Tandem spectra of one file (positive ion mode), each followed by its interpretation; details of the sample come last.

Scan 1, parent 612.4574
612.458 100 precursor
282.254 45 C16H32N3O+
594.447 27 C33H60N3O6+ (H2O lost)
404.363 26 C25H46N3O+
595.450 5
405.366 3
283.257 3
576.437 2 C33H58N3O5+ (2 H2O lost)
386.352 2 C25H44N3+
226.216 2
121.101 1
265.227 1
123.080 1
251.212 1
Ion formula probably C33H62N3O7+. (p = 0.71). Observed at 5.5 min.

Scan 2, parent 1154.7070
1154.708 100 precursor
1136.698 22 C63H98N3O15+ (H2O lost)
560.354 10
1137.702 7
888.554 5
1118.691 4 C63H96N3O14+ (2 H2O lost)
632.412 4
660.408 2
561.358 2
1119.687 1
542.345 1
1076.659 1 C57H94N3O16+ (C6H6 lost)
356.255 1 C18H34N3O4+
288.191 1 C13H26N3O4+
Ion formula probably C63H100N3O16+. (p = 0.54). Observed at 5.5 min.

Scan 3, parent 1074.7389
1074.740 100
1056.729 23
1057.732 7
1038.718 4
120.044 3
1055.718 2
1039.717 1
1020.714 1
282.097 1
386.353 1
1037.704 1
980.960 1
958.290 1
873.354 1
Losses from the precursor: H2O to 1056.729, 2 H2O to 1038.718. Observed at 5.5 min.

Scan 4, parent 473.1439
473.144 100 precursor
429.118 89 C22H21O9+ (C2H4O lost)
385.092 58 C20H17O8+ (C4H8O2 lost)
149.023 18 C8H5O3+
359.076 18 C18H15O8+
341.065 15 C18H13O7+
430.120 13
193.049 11 C10H9O4+
386.095 7
123.041 6
120.044 6
123.080 6 C8H11O+
113.060 4 C6H9O2+
330.124 3
Ion formula probably C24H25O10+. (p = 0.51). Observed at 5.6 min.

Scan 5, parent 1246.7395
282.254 100 C16H32N3O+
1246.741 99 precursor
1202.748 79 C61H108N3O20+ (CO2 lost)
404.363 45 C25H46N3O+
1158.761 44 C60H108N3O18+ (C2O4 lost)
1184.740 40 C61H106N3O19+ (CH2O3 lost)
1140.749 28 C60H106N3O17+
1228.735 22 C62H106N3O21+ (H2O lost)
1106.702 18
1203.746 14
1166.719 11
1141.746 11
1159.763 10
1122.740 10 C60H104N3O16+
Ion formula probably C62H108N3O22+. Another ion of the same compound would help confirm this. (p = 0.58). Observed at 5.6 min.

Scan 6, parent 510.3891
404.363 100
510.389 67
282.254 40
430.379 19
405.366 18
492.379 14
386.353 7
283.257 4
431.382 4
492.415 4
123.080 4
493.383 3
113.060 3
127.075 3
Losses from the precursor: H2O to 492.379. Candidate ion formulas, none certain: C28H52N3O5+, score 0.71. If right, neutral C28H51N3O5, [M+H]+. If C28H52N3O5+: fragments: 492.379 C28H50N3O4+, 430.379 C27H48N3O+, 404.363 C25H46N3O+, 386.353 C25H44N3+, 282.254 C16H32N3O+. Observed at 5.6 min.

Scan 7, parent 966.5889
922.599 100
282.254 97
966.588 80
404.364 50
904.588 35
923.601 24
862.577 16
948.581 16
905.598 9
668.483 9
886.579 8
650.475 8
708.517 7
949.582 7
Losses from the precursor: H2O to 948.581, CO2 to 922.599. Observed at 5.6 min.

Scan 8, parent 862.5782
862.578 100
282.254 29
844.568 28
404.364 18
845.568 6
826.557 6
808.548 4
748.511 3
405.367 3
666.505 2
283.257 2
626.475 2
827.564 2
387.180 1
Losses from the precursor: H2O to 844.568, 2 H2O to 826.557, 3 H2O to 808.548. Observed at 5.6 min.

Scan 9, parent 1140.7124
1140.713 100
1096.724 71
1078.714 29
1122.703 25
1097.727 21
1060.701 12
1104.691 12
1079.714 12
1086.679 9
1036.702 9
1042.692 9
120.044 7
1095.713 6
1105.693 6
Ion formula probably C64H102NO16+. A better scan would help confirm this. Observed at 5.6 min.

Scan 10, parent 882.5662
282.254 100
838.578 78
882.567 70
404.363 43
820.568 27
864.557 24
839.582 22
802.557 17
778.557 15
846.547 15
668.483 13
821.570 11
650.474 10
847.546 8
Losses from the precursor: H2O to 864.557, 2 H2O to 846.547, CO2 to 838.578. Observed at 5.7 min.

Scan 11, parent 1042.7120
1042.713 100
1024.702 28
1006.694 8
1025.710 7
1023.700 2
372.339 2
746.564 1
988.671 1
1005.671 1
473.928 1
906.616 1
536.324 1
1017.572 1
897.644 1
Losses from the precursor: H2O to 1024.702, 2 H2O to 1006.694. Observed at 5.7 min.

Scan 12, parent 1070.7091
1070.712 100 precursor
1026.720 55 C55H100N3O14+ (CO2 lost)
1052.699 29 C56H98N3O15+ (H2O lost)
1008.710 15 C55H98N3O13+ (CH2O3 lost)
1027.723 15
1034.682 8
966.692 8
1053.696 7
1051.717 5
1009.708 4
386.352 4 C25H44N3+
990.669 3 C52H96NO16+ (C4H4N2 lost)
962.783 3
139.839 2
Ion C56H100N3O16+, likely [M+H]+ of C56H99N3O16; structure open. (p = 0.71). Observed at 5.7 min.

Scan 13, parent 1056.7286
1056.730 100 precursor
1038.719 25 C56H100N3O14+ (H2O lost)
1039.723 7
1020.708 5 C56H98N3O13+ (2 H2O lost)
1037.706 1
1021.714 1
386.353 1 C25H44N3+
1002.699 1
760.583 1
369.327 1
[M+H]+ of C56H101N3O15; a weak lead is Amycin B, CNC(=N)NCCCC=CCCCC(C)CC(C)C1OC(=O)C(C)C(O)C=CC(C)C(O)CC(O)C(C)C(O)CCC(C)C(O)CC2(O)OC(CC(O)CC(O)CC(O)C(C)C(O)C=CC=CC1C)CC(O)C2O or something close to it. (p = 0.51). Observed at 5.7 min.
Structure candidates for C56H101N3O15 [M+H]+, most likely first: 0.18 Amycin B, CNC(=N)NCCCC=CCCCC(C)CC(C)C1OC(=O)C(C)C(O)C=CC(C)C(O)CC(O)C(C)C(O)CCC(C)C(O)CC2(O)OC(CC(O)CC(O)CC(O)C(C)C(O)C=CC=CC1C)CC(O)C2O; 0.04 CN=C(N)NCCCC=CCCCC(C)CC(C)C1OC(=O)C(C)C(O)C=CC(C)C(O)C(C)C(O)C(C)C(O)CCCC(O)CC2(O)OC(CC(O)CC(O)CC(O)C(C)C(O)C=CC=CC1C)CC(O)C2O; 0.78 other

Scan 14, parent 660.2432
625.207 100 C36H33O10+ (H2O + NH3 lost)
583.197 75 C34H31O9+ (C2H7NO2 lost)
643.217 51 C36H35O11+ (NH3 lost)
565.186 50 C34H29O8+ (C2H9NO3 lost)
607.196 45 C36H31O9+ (2 H2O + NH3 lost)
601.207 39 C34H33O10+ (C2H5NO lost)
571.159 33 C32H27O10+ (C4H11NO lost)
626.210 27
589.171 25 C32H29O11+ (C4H9N lost)
581.217 24 C35H33O8+ (CH5NO3 lost)
553.149 21
642.234 21 C36H36NO10+ (H2O lost)
584.200 17
513.154 14 C30H25O8+
Ion formula probably C36H38NO11+. (p = 0.81). Observed at 5.8 min.

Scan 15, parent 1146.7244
1146.725 100 precursor
1102.735 64 C57H104N3O17+ (CO2 lost)
1128.715 40 C58H102N3O18+ (H2O lost)
1084.725 36 C57H102N3O16+ (CH2O3 lost)
1110.704 18 C58H100N3O17+ (2 H2O lost)
1066.714 16 C57H100N3O15+ (CH4O4 lost)
1103.738 15
1129.717 11
1085.728 10
1101.749 5
1042.713 5 C55H100N3O15+
1111.702 5
1048.703 4 C57H98N3O14+ (CH6O5 lost)
1067.719 4
Ion formula probably C58H104N3O19+. Another ion of the same compound would help confirm this. (p = 0.56). Observed at 5.8 min.

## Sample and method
Instrument: Q Exactive
Sample metadata: method: C18 reversed phase, positive mode DDA, Q Exactive; run type: pooled QC
Study: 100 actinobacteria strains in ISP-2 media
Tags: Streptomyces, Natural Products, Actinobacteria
